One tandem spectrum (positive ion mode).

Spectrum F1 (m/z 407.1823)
71.086 3 C5H11+ | 81.070 4 C6H9+ | 95.085 3 C7H11+ | 107.085 4 C8H11+ | 109.101 3 C8H13+ | 132.878 3 | 178.074 3 | 313.214 3 | 407.184 100 C20H32KO6+ precursor
Interpretation: Tentative composition C20H32KO6+. Another ion of the same compound would help confirm this. (p = 0.60). Retention time: 6.3 min.

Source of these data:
Species: Homo sapiens
Acquired on: Q Exactive
Preparation in this study: Stool extracted with ethanol-water (9:1); reverse-phase C18 LC-MS/MS on a Q Exactive, positive electrospray mode, 5 uL injection.
Sample: time: visit 1; extract: ethanol-water (9:1); treatment: baseline (normal sleep); method: C18 reverse phase, positive mode, Q Exactive; material: stool
Data set: ONR Primary - Stool
